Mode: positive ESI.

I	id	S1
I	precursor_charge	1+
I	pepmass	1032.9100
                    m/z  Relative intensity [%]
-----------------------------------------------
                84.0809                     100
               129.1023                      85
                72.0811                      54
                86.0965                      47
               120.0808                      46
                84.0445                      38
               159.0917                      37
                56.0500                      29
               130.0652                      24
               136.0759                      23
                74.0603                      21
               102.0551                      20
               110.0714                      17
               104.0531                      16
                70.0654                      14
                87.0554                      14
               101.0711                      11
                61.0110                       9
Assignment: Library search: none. Formula: undetermined. Fragments with one fitting formula: 159.0917 C10H11N2+, 136.0759 C8H10NO+, 130.0652 C9H8N+, 129.1023 C6H13N2O+, 120.0808 C8H10N+, 110.0714 C5H8N3+, 102.0551 C4H8NO2+, 101.0711 C4H9N2O+, 87.0554 C3H7N2O+, 86.0965 C5H12N+, 84.0809 C5H10N+, 84.0445 C4H6NO+, 74.0603 C3H8NO+, 72.0811 C4H10N+, 70.0654 C4H8N+, 56.0500 C3H6N+. Commonly read as 159.0917 (tryptophan immonium), 136.0759 (tyrosine immonium), 130.0652 (indole methylene), though other structures fit. It comes off at 241 s.

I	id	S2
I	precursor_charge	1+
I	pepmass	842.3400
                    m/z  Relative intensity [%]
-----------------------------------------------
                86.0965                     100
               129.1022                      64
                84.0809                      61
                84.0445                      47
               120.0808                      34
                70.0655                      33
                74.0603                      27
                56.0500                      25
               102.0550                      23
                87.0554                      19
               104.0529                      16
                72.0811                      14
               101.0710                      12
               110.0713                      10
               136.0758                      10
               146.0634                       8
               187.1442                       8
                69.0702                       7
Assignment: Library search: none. Formula: undetermined. Fragments with one fitting formula: 136.0758 C8H10NO+, 129.1022 C6H13N2O+, 120.0808 C8H10N+, 110.0713 C5H8N3+, 102.0550 C4H8NO2+, 101.0710 C4H9N2O+, 87.0554 C3H7N2O+, 86.0965 C5H12N+, 84.0809 C5H10N+, 84.0445 C4H6NO+, 74.0603 C3H8NO+, 72.0811 C4H10N+, 70.0655 C4H8N+, 69.0702 C5H9+, 56.0500 C3H6N+. Commonly read as 120.0808 (phenylalanine immonium), 86.0965 (leucine or isoleucine immonium), 84.0809 (lysine or pipecolate immonium), though other structures fit. It comes off at 245 s.

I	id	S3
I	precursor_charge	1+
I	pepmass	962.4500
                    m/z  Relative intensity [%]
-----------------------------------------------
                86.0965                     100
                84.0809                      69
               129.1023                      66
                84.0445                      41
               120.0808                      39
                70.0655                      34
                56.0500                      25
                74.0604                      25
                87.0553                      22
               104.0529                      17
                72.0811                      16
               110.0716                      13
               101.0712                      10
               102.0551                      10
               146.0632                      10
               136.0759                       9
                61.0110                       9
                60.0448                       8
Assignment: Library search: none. Formula: undetermined. Fragments with one fitting formula: 136.0759 C8H10NO+, 129.1023 C6H13N2O+, 120.0808 C8H10N+, 110.0716 C5H8N3+, 102.0551 C4H8NO2+, 101.0712 C4H9N2O+, 87.0553 C3H7N2O+, 86.0965 C5H12N+, 84.0809 C5H10N+, 84.0445 C4H6NO+, 74.0604 C3H8NO+, 72.0811 C4H10N+, 70.0655 C4H8N+, 60.0448 C2H6NO+, 56.0500 C3H6N+. Commonly read as 120.0808 (phenylalanine immonium), 86.0965 (leucine or isoleucine immonium), 84.0809 (lysine or pipecolate immonium), though other structures fit. It comes off at 253 s.

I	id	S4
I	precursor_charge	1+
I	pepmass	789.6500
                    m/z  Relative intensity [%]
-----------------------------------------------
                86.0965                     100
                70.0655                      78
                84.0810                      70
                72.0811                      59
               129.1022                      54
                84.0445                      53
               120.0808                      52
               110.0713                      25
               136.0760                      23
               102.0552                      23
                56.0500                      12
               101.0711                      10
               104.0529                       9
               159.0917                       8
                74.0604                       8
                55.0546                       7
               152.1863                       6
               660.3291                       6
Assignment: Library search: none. Formula: undetermined. Fragments with one fitting formula: 159.0917 C10H11N2+, 136.0760 C8H10NO+, 129.1022 C6H13N2O+, 120.0808 C8H10N+, 110.0713 C5H8N3+, 102.0552 C4H8NO2+, 101.0711 C4H9N2O+, 86.0965 C5H12N+, 84.0810 C5H10N+, 84.0445 C4H6NO+, 74.0604 C3H8NO+, 72.0811 C4H10N+, 70.0655 C4H8N+, 56.0500 C3H6N+, 55.0546 C4H7+. Commonly read as 136.0760 (tyrosine immonium), 120.0808 (phenylalanine immonium), 110.0713 (histidine immonium), though other structures fit. It comes off at 259 s.

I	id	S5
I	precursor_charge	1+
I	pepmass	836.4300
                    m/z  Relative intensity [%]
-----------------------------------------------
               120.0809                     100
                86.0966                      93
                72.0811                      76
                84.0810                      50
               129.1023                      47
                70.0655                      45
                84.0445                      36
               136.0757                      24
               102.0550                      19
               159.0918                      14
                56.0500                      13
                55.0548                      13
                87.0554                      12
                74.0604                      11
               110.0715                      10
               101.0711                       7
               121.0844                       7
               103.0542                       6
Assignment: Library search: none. Formula: undetermined. Fragments with one fitting formula: 159.0918 C10H11N2+, 136.0757 C8H10NO+, 129.1023 C6H13N2O+, 120.0809 C8H10N+, 110.0715 C5H8N3+, 103.0542 C8H7+, 102.0550 C4H8NO2+, 101.0711 C4H9N2O+, 87.0554 C3H7N2O+, 86.0966 C5H12N+, 84.0810 C5H10N+, 84.0445 C4H6NO+, 74.0604 C3H8NO+, 72.0811 C4H10N+, 70.0655 C4H8N+, 56.0500 C3H6N+, 55.0548 C4H7+. Commonly read as 136.0757 (tyrosine immonium), 120.0809 (phenylalanine immonium), 86.0966 (leucine or isoleucine immonium), though other structures fit. It comes off at 271 s.

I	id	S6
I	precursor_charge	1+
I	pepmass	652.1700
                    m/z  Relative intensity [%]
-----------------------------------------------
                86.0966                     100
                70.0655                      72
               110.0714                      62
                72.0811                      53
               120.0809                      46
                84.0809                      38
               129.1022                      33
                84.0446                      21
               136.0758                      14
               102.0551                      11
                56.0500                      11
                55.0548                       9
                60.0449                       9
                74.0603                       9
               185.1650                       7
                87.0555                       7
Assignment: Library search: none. Formula: undetermined. Fragments with one fitting formula: 136.0758 C8H10NO+, 129.1022 C6H13N2O+, 120.0809 C8H10N+, 110.0714 C5H8N3+, 102.0551 C4H8NO2+, 87.0555 C3H7N2O+, 86.0966 C5H12N+, 84.0809 C5H10N+, 84.0446 C4H6NO+, 74.0603 C3H8NO+, 72.0811 C4H10N+, 70.0655 C4H8N+, 60.0449 C2H6NO+, 56.0500 C3H6N+, 55.0548 C4H7+. Commonly read as 120.0809 (phenylalanine immonium), 110.0714 (histidine immonium), 86.0966 (leucine or isoleucine immonium), though other structures fit. It comes off at 279 s.

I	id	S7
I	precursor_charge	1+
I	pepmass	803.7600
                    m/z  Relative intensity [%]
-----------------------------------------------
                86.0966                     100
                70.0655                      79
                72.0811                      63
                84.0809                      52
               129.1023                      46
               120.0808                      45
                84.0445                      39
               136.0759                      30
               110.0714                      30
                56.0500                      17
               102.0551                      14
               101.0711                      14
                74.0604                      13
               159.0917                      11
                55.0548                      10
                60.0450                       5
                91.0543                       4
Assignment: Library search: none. Formula: undetermined. Fragments with one fitting formula: 159.0917 C10H11N2+, 136.0759 C8H10NO+, 129.1023 C6H13N2O+, 120.0808 C8H10N+, 110.0714 C5H8N3+, 102.0551 C4H8NO2+, 101.0711 C4H9N2O+, 86.0966 C5H12N+, 84.0809 C5H10N+, 84.0445 C4H6NO+, 74.0604 C3H8NO+, 72.0811 C4H10N+, 70.0655 C4H8N+, 56.0500 C3H6N+, 55.0548 C4H7+. Commonly read as 136.0759 (tyrosine immonium), 120.0808 (phenylalanine immonium), 110.0714 (histidine immonium), though other structures fit. It comes off at 290 s.

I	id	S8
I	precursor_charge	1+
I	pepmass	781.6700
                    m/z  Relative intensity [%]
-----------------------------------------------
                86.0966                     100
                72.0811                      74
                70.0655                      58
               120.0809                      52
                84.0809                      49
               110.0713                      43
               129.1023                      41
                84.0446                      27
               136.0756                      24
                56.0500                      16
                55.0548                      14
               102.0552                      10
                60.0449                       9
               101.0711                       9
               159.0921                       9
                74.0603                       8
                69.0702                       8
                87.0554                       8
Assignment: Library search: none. Formula: undetermined. Fragments with one fitting formula: 159.0921 C10H11N2+, 136.0756 C8H10NO+, 129.1023 C6H13N2O+, 120.0809 C8H10N+, 110.0713 C5H8N3+, 102.0552 C4H8NO2+, 101.0711 C4H9N2O+, 87.0554 C3H7N2O+, 86.0966 C5H12N+, 84.0809 C5H10N+, 84.0446 C4H6NO+, 74.0603 C3H8NO+, 72.0811 C4H10N+, 70.0655 C4H8N+, 69.0702 C5H9+, 60.0449 C2H6NO+, 56.0500 C3H6N+, 55.0548 C4H7+. Commonly read as 136.0756 (tyrosine immonium), 120.0809 (phenylalanine immonium), 110.0713 (histidine immonium), though other structures fit. It comes off at 291 s.

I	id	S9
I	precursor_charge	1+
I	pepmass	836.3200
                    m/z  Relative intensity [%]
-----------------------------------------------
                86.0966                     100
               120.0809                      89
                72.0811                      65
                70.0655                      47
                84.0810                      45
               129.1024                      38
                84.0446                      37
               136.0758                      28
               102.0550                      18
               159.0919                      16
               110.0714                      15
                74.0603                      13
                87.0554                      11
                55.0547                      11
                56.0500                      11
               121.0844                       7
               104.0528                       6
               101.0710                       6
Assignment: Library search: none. Formula: undetermined. Fragments with one fitting formula: 159.0919 C10H11N2+, 136.0758 C8H10NO+, 129.1024 C6H13N2O+, 120.0809 C8H10N+, 110.0714 C5H8N3+, 102.0550 C4H8NO2+, 101.0710 C4H9N2O+, 87.0554 C3H7N2O+, 86.0966 C5H12N+, 84.0810 C5H10N+, 84.0446 C4H6NO+, 74.0603 C3H8NO+, 72.0811 C4H10N+, 70.0655 C4H8N+, 56.0500 C3H6N+, 55.0547 C4H7+. Commonly read as 159.0919 (tryptophan immonium), 136.0758 (tyrosine immonium), 120.0809 (phenylalanine immonium), though other structures fit. It comes off at 313 s.

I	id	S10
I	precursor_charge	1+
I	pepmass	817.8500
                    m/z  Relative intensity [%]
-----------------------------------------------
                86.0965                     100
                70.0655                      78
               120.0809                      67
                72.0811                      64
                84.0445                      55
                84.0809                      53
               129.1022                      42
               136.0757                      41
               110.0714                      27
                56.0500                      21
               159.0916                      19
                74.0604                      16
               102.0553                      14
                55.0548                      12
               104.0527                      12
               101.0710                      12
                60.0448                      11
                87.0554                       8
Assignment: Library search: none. Formula: undetermined. Fragments with one fitting formula: 159.0916 C10H11N2+, 136.0757 C8H10NO+, 129.1022 C6H13N2O+, 120.0809 C8H10N+, 110.0714 C5H8N3+, 102.0553 C4H8NO2+, 101.0710 C4H9N2O+, 87.0554 C3H7N2O+, 86.0965 C5H12N+, 84.0809 C5H10N+, 84.0445 C4H6NO+, 74.0604 C3H8NO+, 72.0811 C4H10N+, 70.0655 C4H8N+, 60.0448 C2H6NO+, 56.0500 C3H6N+, 55.0548 C4H7+. Commonly read as 159.0916 (tryptophan immonium), 136.0757 (tyrosine immonium), 120.0809 (phenylalanine immonium), though other structures fit. It comes off at 316 s.

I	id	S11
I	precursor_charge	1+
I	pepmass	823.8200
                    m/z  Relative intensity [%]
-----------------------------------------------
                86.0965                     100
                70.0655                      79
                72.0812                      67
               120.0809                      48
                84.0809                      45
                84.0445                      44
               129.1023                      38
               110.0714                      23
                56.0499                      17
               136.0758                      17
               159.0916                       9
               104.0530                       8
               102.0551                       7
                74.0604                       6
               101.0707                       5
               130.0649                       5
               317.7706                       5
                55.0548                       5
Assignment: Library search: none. Formula: undetermined. Fragments with one fitting formula: 159.0916 C10H11N2+, 136.0758 C8H10NO+, 129.1023 C6H13N2O+, 120.0809 C8H10N+, 110.0714 C5H8N3+, 102.0551 C4H8NO2+, 86.0965 C5H12N+, 84.0809 C5H10N+, 84.0445 C4H6NO+, 74.0604 C3H8NO+, 72.0812 C4H10N+, 70.0655 C4H8N+, 56.0499 C3H6N+. Commonly read as 136.0758 (tyrosine immonium), 120.0809 (phenylalanine immonium), 110.0714 (histidine immonium), though other structures fit. It comes off at 340 s.

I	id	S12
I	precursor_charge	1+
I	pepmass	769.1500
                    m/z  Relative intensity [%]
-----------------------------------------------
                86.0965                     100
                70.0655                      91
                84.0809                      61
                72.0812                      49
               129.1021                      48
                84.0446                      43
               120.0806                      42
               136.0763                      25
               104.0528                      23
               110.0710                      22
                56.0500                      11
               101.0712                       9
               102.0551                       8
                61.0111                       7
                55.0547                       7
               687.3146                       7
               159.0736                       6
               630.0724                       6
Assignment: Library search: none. Formula: undetermined. Fragments with one fitting formula: 136.0763 C8H10NO+, 129.1021 C6H13N2O+, 120.0806 C8H10N+, 110.0710 C5H8N3+, 102.0551 C4H8NO2+, 101.0712 C4H9N2O+, 86.0965 C5H12N+, 84.0809 C5H10N+, 84.0446 C4H6NO+, 72.0812 C4H10N+, 70.0655 C4H8N+, 56.0500 C3H6N+, 55.0547 C4H7+. Commonly read as 136.0763 (tyrosine immonium), 120.0806 (phenylalanine immonium), 110.0710 (histidine immonium), though other structures fit. It comes off at 345 s.

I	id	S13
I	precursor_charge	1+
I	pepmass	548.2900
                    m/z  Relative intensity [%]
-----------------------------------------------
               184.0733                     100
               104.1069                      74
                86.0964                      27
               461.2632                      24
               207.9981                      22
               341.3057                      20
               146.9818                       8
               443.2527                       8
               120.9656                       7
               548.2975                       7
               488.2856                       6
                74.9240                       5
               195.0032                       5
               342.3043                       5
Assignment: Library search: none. Formula: undetermined. Fragments with one fitting formula: 104.1069 C5H14NO+, 86.0964 C5H12N+. Commonly read as 104.1069 (choline), though other structures fit. It comes off at 401 s.

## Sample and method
Species: Mus musculus
Acquired on: Q Exactive
This injection: method: reverse phase C18, positive ESI, Q Exactive; extract: methanol-water (1:1); material: jejunum
Data set: ABX 3D Mouse Plates 1-16
Keywords: 3DMouse
Repository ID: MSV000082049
